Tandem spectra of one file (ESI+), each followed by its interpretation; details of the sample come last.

add_spectrum(id="F1", precursor_mz=379.2466, charge="1+", mz=[99.0440, 107.0858, 109.0649, 125.0962, 127.1118, 133.1015, 135.0807, 360.2552, 361.2520, 379.2504], intensity=[21, 29, 22, 70, 28, 22, 20, 33, 28, 100], ion=["C5H7O2+", "C8H11+", "C7H9O+", "C8H13O+", "C8H15O+", "C10H13+", "C9H11O+", "", "", "C22H35O5+ precursor"])
ID: Likely formula C22H34O5 ([M+H]+, ion C22H35O5+). Elutes at 247 s.

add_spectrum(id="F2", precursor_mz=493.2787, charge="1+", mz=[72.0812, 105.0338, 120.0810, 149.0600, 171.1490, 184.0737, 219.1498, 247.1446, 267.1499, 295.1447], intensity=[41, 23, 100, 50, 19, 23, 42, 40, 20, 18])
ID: Small ions: 120.0810 C8H10N+, 72.0812 C4H10N+. Possible markers: 120.0810 (phenylalanine immonium). Elutes at 347 s.

add_spectrum(id="F3", precursor_mz=604.3680, charge="1+", mz=[67.0549, 81.0704, 89.0597, 97.1013, 109.1011, 125.0961, 133.0861, 189.1124, 227.1280, 399.2385], intensity=[18, 18, 89, 37, 27, 59, 37, 46, 100, 35], ion=["C5H7+", "C6H9+", "C4H9O2+", "C7H13+", "C8H13+", "C8H13O+", "C6H13O3+", "C9H17O4+", "C12H19O4+", "C21H35O7+"])
ID: Ion formula probably C30H54NO11+. Elutes at 360 s.

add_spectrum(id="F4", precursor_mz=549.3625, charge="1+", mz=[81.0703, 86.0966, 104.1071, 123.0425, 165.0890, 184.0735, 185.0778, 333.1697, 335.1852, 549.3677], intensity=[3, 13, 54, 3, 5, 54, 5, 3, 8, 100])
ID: Small ions: 104.1071 C5H14NO+, 86.0966 C5H12N+, 81.0703 C6H9+. Possible markers: 104.1071 (choline). Elutes at 275 s.

add_spectrum(id="F5", precursor_mz=840.5695, charge="1+", mz=[57.0704, 81.0338, 87.0442, 89.0599, 121.0648, 133.0862, 135.0806, 177.1122, 233.1909, 277.2150], intensity=[36, 7, 24, 100, 22, 51, 7, 9, 18, 7], ion=["C4H9+ (*C(C)(C)C)", "C5H5O+", "C4H7O2+", "C4H9O2+ (*CCOCCO)", "C8H9O+", "C6H13O3+ (*CCOCCOCCO)", "C9H11O+", "C8H17O4+ (*CCOCCOCCOCCO)", "C16H25O+ (*CCOc1ccc(C(C)(C)CC(C)(C)C)cc1)", ""])
ID: [M+NH4]+ of C42H78O15, probably Triton X-100.14, CC(C)(C)CC(C)(C)c1ccc(OCCOCCOCCOCCOCCOCCOCCOCCOCCOCCOCCOCCOCCOCCO)cc1. Likely class: Benzene and substituted derivatives. Elutes at 384 s.
Chance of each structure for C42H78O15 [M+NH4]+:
- Triton X-100.14, CC(C)(C)CC(C)(C)c1ccc(OCCOCCOCCOCCOCCOCCOCCOCCOCCOCCOCCOCCOCCOCCO)cc1, p=0.74
- CCCCCCCCc1ccc(OCCOCCOCCOCCOCCOCCOCCOCCOCCOCCOCCOCCOCCOCCO)cc1, p=0.03
- something else, p=0.23

add_spectrum(id="F6", precursor_mz=625.3927, charge="1+", mz=[57.0704, 71.0859, 73.0287, 85.1013, 87.0442, 89.0598, 121.0648, 133.0859, 177.1124, 625.3920], intensity=[8, 13, 18, 9, 14, 58, 18, 30, 9, 100], ion=["C4H9+", "C5H11+", "C3H5O2+", "C6H13+", "C4H7O2+", "C4H9O2+", "C8H9O+", "C6H13O3+", "C8H17O4+", "C32H58NaO10+ precursor"])
ID: Likely formula C32H58O10 ([M+Na]+, ion C32H58NaO10+). Another ion of the same compound would help confirm this. Elutes at 387 s.

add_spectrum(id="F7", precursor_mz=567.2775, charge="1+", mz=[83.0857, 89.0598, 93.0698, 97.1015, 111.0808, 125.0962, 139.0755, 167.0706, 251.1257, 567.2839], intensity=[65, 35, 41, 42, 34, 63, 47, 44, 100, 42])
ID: Tentative formulas, best first: C27H44NaO11+ 0.29. Small ions: 125.0962 C8H13O+, 111.0808 C7H11O+, 97.1015 C7H13+, 93.0698 C7H9+, 89.0598 C4H9O2+, 83.0857 C6H11+. Possible markers: 89.0598 (polyethylene glycol unit). Elutes at 295 s.

add_spectrum(id="F8", precursor_mz=534.3185, charge="1+", mz=[60.0812, 86.0966, 104.1071, 124.9999, 184.0736, 534.3192], intensity=[5, 21, 90, 7, 100, 10], ion=["C3H10N+", "C5H12N+", "C5H14NO+", "C2H6O4P+", "C5H15NO4P+", "C26H49NO8P+ precursor"])
ID: Likely the lipid PC 18:2 (C26H48NO8P, [M+H]+). Elutes at 303 s.

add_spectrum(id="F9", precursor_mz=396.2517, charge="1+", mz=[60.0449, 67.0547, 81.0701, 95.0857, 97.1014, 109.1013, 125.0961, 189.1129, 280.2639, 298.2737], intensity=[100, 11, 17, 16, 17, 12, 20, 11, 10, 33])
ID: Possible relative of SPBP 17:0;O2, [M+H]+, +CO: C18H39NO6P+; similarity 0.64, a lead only. Tentative formulas, best first: C18H39NO6P+ 0.11. Small ions: 125.0961 C8H13O+, 109.1013 C8H13+, 97.1014 C7H13+, 95.0857 C7H11+, 81.0701 C6H9+, 67.0547 C5H7+, 60.0449 C2H6NO+. Elutes at 318 s.

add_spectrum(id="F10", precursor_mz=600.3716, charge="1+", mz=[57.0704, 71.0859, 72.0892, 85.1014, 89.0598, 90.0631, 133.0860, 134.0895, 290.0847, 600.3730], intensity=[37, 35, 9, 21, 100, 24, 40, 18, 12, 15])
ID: Small ions: 133.0860 C6H13O3+, 89.0598 C4H9O2+, 85.1014 C6H13+, 71.0859 C5H11+, 57.0704 C4H9+. Possible markers: 133.0860 (polyethylene glycol unit), 89.0598 (polyethylene glycol unit). Elutes at 432 s.

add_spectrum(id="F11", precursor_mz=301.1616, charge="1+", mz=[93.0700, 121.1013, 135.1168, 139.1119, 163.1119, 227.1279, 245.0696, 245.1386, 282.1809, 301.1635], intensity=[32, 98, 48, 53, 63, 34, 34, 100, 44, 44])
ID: Small ions: 163.1119 C11H15O+, 139.1119 C9H15O+, 135.1168 C10H15+, 93.0700 C7H9+. Elutes at 193 s.

add_spectrum(id="F12", precursor_mz=244.1909, charge="1+", mz=[55.0548, 57.0340, 67.0546, 83.0857, 97.1013, 107.0857, 123.0807, 125.0962, 189.1123, 197.0121], intensity=[22, 18, 16, 23, 79, 21, 15, 100, 78, 19], ion=["C4H7+", "C3H5O+", "C5H7+", "C6H11+", "C7H13+", "C8H11+", "C8H11O+", "C8H13O+", "", ""])
ID: Ion formula probably C13H26NO3+. Elutes at 259 s.

add_spectrum(id="F13", precursor_mz=461.3616, charge="1+", mz=[57.0702, 81.0701, 95.0855, 107.0856, 109.1014, 121.1013, 133.1009, 135.1165, 175.0131, 331.0920], intensity=[55, 78, 90, 82, 67, 68, 58, 73, 100, 54], ion=["C4H9+", "C6H9+", "C7H11+", "C8H11+", "C8H13+", "", "C10H13+", "C10H15+", "", ""])
ID: The ion is C29H49O4+. Elutes at 361 s.

add_spectrum(id="F14", precursor_mz=801.4958, charge="1+", mz=[67.0548, 81.0339, 81.0702, 89.0600, 93.0699, 105.0699, 119.0857, 133.0860, 330.1293, 801.5005], intensity=[11, 11, 11, 39, 11, 9, 8, 11, 9, 100], ion=["C5H7+", "C5H5O+", "C6H9+", "C4H9O2+", "C7H9+", "C8H9+", "C9H11+", "C6H13O3+", "", "C40H74NaO14+ precursor"])
ID: Likely formula C40H74O14 ([M+Na]+, ion C40H74NaO14+). Another ion of the same compound would help confirm this. Elutes at 384 s.

add_spectrum(id="F15", precursor_mz=675.2646, charge="1+", mz=[79.0544, 81.0338, 83.0494, 93.0700, 95.0492, 107.0859, 137.0602, 151.0390, 177.0916, 181.0497], intensity=[34, 48, 32, 25, 27, 13, 23, 100, 19, 22], ion=["C6H7+", "C5H5O+", "C5H7O+", "C7H9+", "C6H7O+", "C8H11+", "C8H9O2+", "C8H7O3+", "C11H13O2+", "C9H9O4+"])
ID: Tentatively COc1cc(CC(CO)C(CO)Cc2ccc(OC3OC(COC(=O)c4ccc(O)c(OC)c4)C(O)C(O)C3O)c(OC)c2)ccc1O or a related isomer (C34H42O14, [M+H]+). A better scan would help confirm this. Elutes at 223 s.
Chance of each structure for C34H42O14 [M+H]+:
- COc1cc(CC(CO)C(CO)Cc2ccc(OC3OC(COC(=O)c4ccc(O)c(OC)c4)C(O)C(O)C3O)c(OC)c2)ccc1O, p=0.33
- something else, p=0.67

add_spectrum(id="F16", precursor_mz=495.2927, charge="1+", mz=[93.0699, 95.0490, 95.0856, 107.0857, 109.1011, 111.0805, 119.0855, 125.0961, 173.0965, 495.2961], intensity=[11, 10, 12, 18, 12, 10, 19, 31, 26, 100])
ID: Small ions: 125.0961 C8H13O+, 119.0855 C9H11+, 111.0805 C7H11O+, 109.1011 C8H13+, 107.0857 C8H11+, 95.0856 C7H11+, 95.0490 C6H7O+, 93.0699 C7H9+. Elutes at 282 s.

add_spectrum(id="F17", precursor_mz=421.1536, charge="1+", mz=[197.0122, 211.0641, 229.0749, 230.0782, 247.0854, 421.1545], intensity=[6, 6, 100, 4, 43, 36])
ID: Tentative formulas, best first: C19H25N4O5S+ 0.57; C18H31O7P2+ 0.27. Top candidate: [M+H]+ of C19H24N4O5S. Assuming C19H25N4O5S+: main product ions: 247.0854 C8H15N4O3S+, 229.0749 C8H13N4O2S+, 197.0122 C6H5N4O2S+. Elutes at 207 s.

add_spectrum(id="F18", precursor_mz=501.2094, charge="1+", mz=[67.0546, 87.0441, 89.0598, 105.0700, 123.0442, 133.0861, 137.0603, 165.0557, 181.0499, 501.2108], intensity=[4, 6, 20, 4, 10, 7, 5, 6, 8, 100], ion=["C5H7+", "C4H7O2+", "C4H9O2+", "C8H9+", "C7H7O2+", "C6H13O3+", "C8H9O2+", "C9H9O3+", "C9H9O4+", "C25H34NaO9+ precursor"])
ID: Ion formula probably C25H34NaO9+. Elutes at 200 s.
Chance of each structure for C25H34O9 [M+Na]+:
- OCC1OC(OC(CCCCc2ccc(O)c(O)c2)CCc2ccc(O)cc2)C(O)C(O)C1O, p=0.12
- something else, p=0.88

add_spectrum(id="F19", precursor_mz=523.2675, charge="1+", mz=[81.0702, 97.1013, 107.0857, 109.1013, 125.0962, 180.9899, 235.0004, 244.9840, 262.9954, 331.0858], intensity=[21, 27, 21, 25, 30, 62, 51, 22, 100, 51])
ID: Small ions: 125.0962 C8H13O+, 109.1013 C8H13+, 107.0857 C8H11+, 97.1013 C7H13+, 81.0702 C6H9+. Elutes at 352 s.

add_spectrum(id="F20", precursor_mz=643.4625, charge="1+", mz=[57.0340, 59.0496, 93.0701, 103.0754, 107.0856, 115.0754, 117.0909, 125.0962, 161.1172, 175.1334], intensity=[9, 100, 6, 36, 7, 8, 13, 7, 13, 7], ion=["C3H5O+", "C3H7O+", "C7H9+", "C5H11O2+", "C8H11+", "C6H11O2+", "C6H13O2+", "C8H13O+", "C8H17O3+", "C9H19O3+"])
ID: Likely formula C32H66O12 ([M+H]+, ion C32H67O12+). Likely class: Glycerolipids. Elutes at 314 s.
Chance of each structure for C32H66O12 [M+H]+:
- CCOCC(O)COC(C)COC(C)COC(C)COC(C)COC(C)COC(C)COC(C)COC(C)COC(C)CO, p=0.38
- something else, p=0.62

add_spectrum(id="F21", precursor_mz=251.1262, charge="1+", mz=[81.0702, 93.0701, 95.0857, 101.0599, 105.0702, 107.0857, 109.0649, 133.1012, 233.1532, 251.1261], intensity=[8, 9, 14, 8, 8, 17, 9, 7, 23, 100], ion=["C6H9+", "C7H9+", "C7H11+", "C5H9O2+", "C8H9+", "C8H11+", "C7H9O+", "C10H13+", "", "C12H20NaO4+ precursor"])
ID: Ion formula probably C12H20NaO4+. Elutes at 242 s.

add_spectrum(id="F22", precursor_mz=884.5948, charge="1+", mz=[57.0704, 79.0544, 81.0337, 87.0443, 89.0599, 121.0649, 133.0861, 177.1121, 233.1903, 277.2170], intensity=[34, 6, 6, 34, 100, 18, 36, 14, 17, 13], ion=["C4H9+", "C6H7+", "C5H5O+", "C4H7O2+", "C4H9O2+", "C8H9O+", "C6H13O3+", "C8H17O4+", "C16H25O+", "C18H29O2+"])
ID: Tentatively CC(C)(C)CC(C)(C)c1ccc(OCCOCCOCCOCCOCCOCCOCCOCCOCCOCCOCCOCCOCCOCCOCCO)cc1 (C44H82O16, [M+NH4]+). Likely class: Benzene and substituted derivatives. Elutes at 383 s.
Chance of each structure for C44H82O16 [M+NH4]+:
- CC(C)(C)CC(C)(C)c1ccc(OCCOCCOCCOCCOCCOCCOCCOCCOCCOCCOCCOCCOCCOCCOCCO)cc1, p=0.63
- something else, p=0.37

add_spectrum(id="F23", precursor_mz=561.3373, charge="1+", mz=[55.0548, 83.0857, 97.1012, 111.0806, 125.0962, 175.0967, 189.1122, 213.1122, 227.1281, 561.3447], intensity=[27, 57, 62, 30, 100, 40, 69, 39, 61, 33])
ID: Tentative formulas, best first: C27H49N2O10+ 0.49. Small ions: 125.0962 C8H13O+, 111.0806 C7H11O+, 97.1012 C7H13+, 83.0857 C6H11+, 55.0548 C4H7+. Elutes at 315 s.

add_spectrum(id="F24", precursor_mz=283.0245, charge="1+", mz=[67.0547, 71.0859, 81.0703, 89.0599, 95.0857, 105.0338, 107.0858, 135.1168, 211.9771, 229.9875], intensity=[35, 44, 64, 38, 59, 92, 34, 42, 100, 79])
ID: Tentative formulas, best first: C10H12NaO6S+ 0.44. Small ions: 89.0599 C4H9O2+, 81.0703 C6H9+, 71.0859 C5H11+, 67.0547 C5H7+. Possible markers: 89.0599 (polyethylene glycol unit). Elutes at 348 s.

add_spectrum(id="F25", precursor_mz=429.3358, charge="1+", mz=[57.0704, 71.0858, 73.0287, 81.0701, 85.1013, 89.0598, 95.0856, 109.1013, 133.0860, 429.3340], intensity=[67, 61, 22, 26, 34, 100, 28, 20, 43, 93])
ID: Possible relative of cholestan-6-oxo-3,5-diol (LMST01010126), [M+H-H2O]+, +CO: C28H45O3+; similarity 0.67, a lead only. Small ions: 133.0860 C6H13O3+, 109.1013 C8H13+, 95.0856 C7H11+, 89.0598 C4H9O2+, 85.1013 C6H13+, 81.0701 C6H9+, 73.0287 C3H5O2+, 71.0858 C5H11+, 57.0704 C4H9+. Possible markers: 133.0860 (polyethylene glycol unit), 89.0598 (polyethylene glycol unit). Elutes at 417 s.

add_spectrum(id="F26", precursor_mz=253.1419, charge="1+", mz=[56.9653, 93.0699, 109.0648, 111.0806, 125.0599, 125.0962, 161.0125, 229.0749, 235.1326, 253.1416], intensity=[9, 9, 8, 35, 9, 7, 9, 11, 11, 100], ion=["", "C7H9+", "C7H9O+", "C7H11O+", "C7H9O2+", "C8H13O+", "", "", "", "C12H22NaO4+ precursor"])
ID: Ion formula probably C12H22NaO4+. This spectrum alone may not be enough to confirm it. Elutes at 190 s.

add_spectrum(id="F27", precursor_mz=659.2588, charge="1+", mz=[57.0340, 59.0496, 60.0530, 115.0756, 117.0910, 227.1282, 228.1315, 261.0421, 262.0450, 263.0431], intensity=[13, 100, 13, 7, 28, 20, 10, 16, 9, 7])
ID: Small ions: 117.0910 C6H13O2+, 115.0756 C6H11O2+, 59.0496 C3H7O+, 57.0340 C3H5O+. Elutes at 336 s.

add_spectrum(id="F28", precursor_mz=701.5040, charge="1+", mz=[57.0339, 59.0497, 83.0493, 89.0600, 95.0857, 101.0598, 103.0755, 117.0908, 125.0961, 161.1177], intensity=[8, 100, 4, 9, 7, 7, 29, 17, 4, 9], ion=["C3H5O+", "C3H7O+", "C5H7O+", "C4H9O2+", "C7H11+", "C5H9O2+", "C5H11O2+", "C6H13O2+", "C8H13O+", "C8H17O3+"])
ID: Ion formula probably C35H73O13+. Another ion of the same compound would help confirm this. Elutes at 332 s.

add_spectrum(id="F29", precursor_mz=353.1575, charge="1+", mz=[73.0287, 99.0440, 107.0854, 125.0963, 153.0910, 211.0941, 267.1564, 334.2044, 335.1844, 353.1570], intensity=[2, 2, 2, 3, 2, 3, 2, 2, 2, 100], ion=["C3H5O2+", "C5H7O2+", "C8H11+", "C8H13O+", "C9H13O2+", "C9H16NaO4+", "C13H24NaO4+", "", "", "C16H26NaO7+ precursor"])
ID: Ion formula probably C16H26NaO7+. Elutes at 228 s.

add_spectrum(id="F30", precursor_mz=779.5131, charge="1+", mz=[57.0703, 87.0441, 89.0599, 95.0492, 121.0650, 125.0962, 131.0708, 133.0860, 147.0809, 277.2160], intensity=[37, 43, 100, 7, 18, 12, 6, 52, 12, 16], ion=["C4H9+", "C4H7O2+", "C4H9O2+", "C6H7O+", "C8H9O+", "C8H13O+", "C6H11O3+", "C6H13O3+", "C10H11O+", "C18H29O2+"])
ID: Tentatively Triton X-100.13, CC(C)(C)CC(C)(C)c1ccc(OCCOCCOCCOCCOCCOCCOCCOCCOCCOCCOCCOCCOCCO)cc1 (C40H74O14, [M+H]+). Likely class: Benzene and substituted derivatives. Elutes at 384 s.
Chance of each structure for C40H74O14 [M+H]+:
- Triton X-100.13, CC(C)(C)CC(C)(C)c1ccc(OCCOCCOCCOCCOCCOCCOCCOCCOCCOCCOCCOCCOCCO)cc1, p=0.52
- CCCCCCCCc1ccc(OCCOCCOCCOCCOCCOCCOCCOCCOCCOCCOCCOCCOCCO)cc1, p=0.05
- something else, p=0.43

add_spectrum(id="F31", precursor_mz=699.4912, charge="1+", mz=[57.0704, 59.0496, 71.0859, 85.1014, 87.0443, 89.0598, 103.0391, 103.0755, 131.0705, 133.0861], intensity=[40, 9, 42, 27, 26, 70, 100, 8, 9, 43], ion=["C4H9+", "C3H7O+", "C5H11+", "C6H13+", "C4H7O2+", "C4H9O2+", "C4H7O3+", "C5H11O2+", "C6H11O3+", "C6H13O3+"])
ID: Ion formula probably C35H71O13+. Another ion of the same compound would help confirm this. Elutes at 430 s.

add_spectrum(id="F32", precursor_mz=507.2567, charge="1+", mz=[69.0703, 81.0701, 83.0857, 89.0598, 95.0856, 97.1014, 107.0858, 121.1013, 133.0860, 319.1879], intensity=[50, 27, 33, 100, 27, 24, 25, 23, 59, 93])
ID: Tentative formulas, best first: C25H40NaO9+ 0.27. Small ions: 133.0860 C6H13O3+, 107.0858 C8H11+, 97.1014 C7H13+, 95.0856 C7H11+, 89.0598 C4H9O2+, 83.0857 C6H11+, 81.0701 C6H9+, 69.0703 C5H9+. Possible markers: 133.0860 (polyethylene glycol unit), 89.0598 (polyethylene glycol unit). Elutes at 319 s.

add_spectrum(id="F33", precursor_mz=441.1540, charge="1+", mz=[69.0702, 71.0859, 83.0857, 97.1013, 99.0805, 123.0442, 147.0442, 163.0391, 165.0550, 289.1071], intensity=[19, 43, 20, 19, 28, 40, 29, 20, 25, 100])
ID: Tentative formulas, best first: C24H25O8+ 0.89. Assuming C24H25O8+: fragments: 289.1071 C16H17O5+, 165.0550 C9H9O3+, 163.0391 C9H7O3+, 147.0442 C9H7O2+, 123.0442 C7H7O2+, 99.0805 C6H11O+, 97.1013 C7H13+, 83.0857 C6H11+, 71.0859 C5H11+, 69.0702 C5H9+. Elutes at 317 s.

add_spectrum(id="F34", precursor_mz=591.1666, charge="1+", mz=[87.0442, 88.0758, 89.0600, 133.0858, 181.0502, 189.0522, 248.0649, 249.0739, 365.0859, 591.1675], intensity=[9, 13, 23, 8, 28, 39, 15, 22, 16, 100], ion=["C4H7O2+", "", "C4H9O2+", "C6H13O3+", "C9H9O4+", "C9H10NaO3+", "C11H13NaO5+•", "C11H14NaO5+", "", "C26H32NaO14+ precursor"])
ID: Likely formula C26H32O14 ([M+Na]+, ion C26H32NaO14+). Likely class: Tannins. A better scan would help confirm this. Elutes at 169 s.

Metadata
Acquired on: Q Exactive
Method: C18 RP-UHPLC Q Exactive positive
Run type: blank
Data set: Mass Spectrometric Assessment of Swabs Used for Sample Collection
Keywords: Swab, metabolomics, GNPS, feces
